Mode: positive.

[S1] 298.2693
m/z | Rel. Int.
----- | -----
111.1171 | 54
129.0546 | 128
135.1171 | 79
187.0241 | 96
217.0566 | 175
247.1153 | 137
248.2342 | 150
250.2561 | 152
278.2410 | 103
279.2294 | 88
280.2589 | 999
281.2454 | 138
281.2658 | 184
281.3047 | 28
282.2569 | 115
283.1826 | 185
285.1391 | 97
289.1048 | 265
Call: Losses from the precursor: H2O to 280.2589. No formula scored well. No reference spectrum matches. Retention 4.8 min.

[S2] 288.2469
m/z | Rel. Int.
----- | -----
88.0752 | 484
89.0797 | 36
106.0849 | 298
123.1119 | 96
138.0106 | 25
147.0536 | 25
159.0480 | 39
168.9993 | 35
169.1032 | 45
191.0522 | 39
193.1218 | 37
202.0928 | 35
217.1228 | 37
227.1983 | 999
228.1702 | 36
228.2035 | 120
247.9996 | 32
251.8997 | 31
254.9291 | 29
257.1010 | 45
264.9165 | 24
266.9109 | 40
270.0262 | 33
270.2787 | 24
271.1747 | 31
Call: Low-mass fragments fit 88.0752 C4H10NO+. No formula scored well. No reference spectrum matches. Retention 4.8 min.

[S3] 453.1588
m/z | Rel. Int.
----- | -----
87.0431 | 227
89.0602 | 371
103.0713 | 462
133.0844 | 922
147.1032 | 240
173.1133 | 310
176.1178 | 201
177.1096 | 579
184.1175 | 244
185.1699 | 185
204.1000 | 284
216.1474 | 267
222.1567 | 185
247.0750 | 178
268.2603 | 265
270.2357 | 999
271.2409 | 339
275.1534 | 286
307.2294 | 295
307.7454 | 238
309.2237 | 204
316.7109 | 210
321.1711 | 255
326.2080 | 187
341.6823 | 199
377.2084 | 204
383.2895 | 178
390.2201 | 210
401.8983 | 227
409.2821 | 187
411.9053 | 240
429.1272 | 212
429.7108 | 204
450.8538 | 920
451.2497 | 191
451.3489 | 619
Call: Low-mass fragments fit 89.0602 C4H9O2+, 87.0431 C4H7O2+. Commonly read as 89.0602 (polyethylene glycol unit), though other structures fit. No formula scored well. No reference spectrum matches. Retention 5.2 min.

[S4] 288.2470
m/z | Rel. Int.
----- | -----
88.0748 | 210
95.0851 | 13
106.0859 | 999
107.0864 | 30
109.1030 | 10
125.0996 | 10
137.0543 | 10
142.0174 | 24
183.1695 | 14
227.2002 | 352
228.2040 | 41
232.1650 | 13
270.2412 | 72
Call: Low-mass fragments fit 88.0748 C4H10NO+. No formula scored well. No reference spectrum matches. Retention 5.3 min.

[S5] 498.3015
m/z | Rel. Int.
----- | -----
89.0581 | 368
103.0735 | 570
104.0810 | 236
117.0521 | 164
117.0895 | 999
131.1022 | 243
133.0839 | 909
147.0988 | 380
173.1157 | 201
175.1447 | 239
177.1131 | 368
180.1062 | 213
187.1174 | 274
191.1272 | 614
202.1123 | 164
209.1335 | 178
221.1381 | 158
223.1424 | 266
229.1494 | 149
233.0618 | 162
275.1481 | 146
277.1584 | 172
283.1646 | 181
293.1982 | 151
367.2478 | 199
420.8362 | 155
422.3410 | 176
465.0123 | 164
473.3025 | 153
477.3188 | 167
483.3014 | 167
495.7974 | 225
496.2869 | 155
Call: Tentatively COCCOCCOCCOCCOCCOCCOCCOCCOCCOCCN=[N+]=[N-] (C21H43N3O10, [M+H]+). Retention 5.4 min.
Candidates for C21H43N3O10 [M+H]+, with the chance of each: COCCOCCOCCOCCOCCOCCOCCOCCOCCOCCN=[N+]=[N-] (67%); none of these (33%)
Annotated peaks: 293.1982 C14H29O6+; 275.1481 C13H23O6+; 223.1424 C12H19N2O2+; 221.1381 C10H21O5+; 209.1335 C16H17+; 191.1272 C9H19O4+; 177.1131 C8H17O4+; 175.1447 C8H19N2O2+; 104.0810 C3H10N3O+

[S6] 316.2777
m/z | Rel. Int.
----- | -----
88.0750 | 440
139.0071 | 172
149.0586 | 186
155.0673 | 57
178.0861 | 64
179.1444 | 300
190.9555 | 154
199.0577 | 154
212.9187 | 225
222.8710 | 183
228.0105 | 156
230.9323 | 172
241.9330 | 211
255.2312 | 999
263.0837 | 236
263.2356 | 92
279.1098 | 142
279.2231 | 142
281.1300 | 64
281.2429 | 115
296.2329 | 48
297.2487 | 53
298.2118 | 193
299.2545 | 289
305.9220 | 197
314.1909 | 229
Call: Losses from the precursor: H2O + NH3 to 281.2429. Low-mass fragments fit 88.0750 C4H10NO+. No formula scored well. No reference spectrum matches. Retention 5.5 min.

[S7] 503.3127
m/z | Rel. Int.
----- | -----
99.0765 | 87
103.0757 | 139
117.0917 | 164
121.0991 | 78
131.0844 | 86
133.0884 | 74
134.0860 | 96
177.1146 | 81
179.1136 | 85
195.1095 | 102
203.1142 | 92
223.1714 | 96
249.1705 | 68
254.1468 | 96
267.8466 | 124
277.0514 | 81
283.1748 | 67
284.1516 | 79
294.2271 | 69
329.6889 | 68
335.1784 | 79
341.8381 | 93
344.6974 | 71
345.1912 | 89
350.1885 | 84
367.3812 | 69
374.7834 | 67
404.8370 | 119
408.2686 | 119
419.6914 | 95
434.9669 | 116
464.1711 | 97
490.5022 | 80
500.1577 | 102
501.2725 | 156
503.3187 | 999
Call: Tentative composition C26H48O7P+. Another ion of the same compound would help confirm this. Retention 5.7 min.

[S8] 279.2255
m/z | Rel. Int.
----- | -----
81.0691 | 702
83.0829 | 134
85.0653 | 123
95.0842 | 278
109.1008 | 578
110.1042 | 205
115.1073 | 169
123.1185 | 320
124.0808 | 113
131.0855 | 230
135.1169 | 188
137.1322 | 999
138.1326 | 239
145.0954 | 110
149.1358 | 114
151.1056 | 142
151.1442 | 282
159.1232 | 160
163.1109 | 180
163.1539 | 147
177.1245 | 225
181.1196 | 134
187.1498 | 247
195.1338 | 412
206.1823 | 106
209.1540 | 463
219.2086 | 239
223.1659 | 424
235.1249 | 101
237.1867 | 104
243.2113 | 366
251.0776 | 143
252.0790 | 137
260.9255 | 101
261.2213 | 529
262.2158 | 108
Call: No formula scored well. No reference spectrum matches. Retention 5.9 min.

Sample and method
Sample origin: Homo sapiens
Mass spectrometer: maXis
This injection: method: C18 reverse phase, ESI positive, maXis; extract: ethanol-water 1:1; clinical group: healthy; material: facial skin swab
Study: Shiseido skin samples
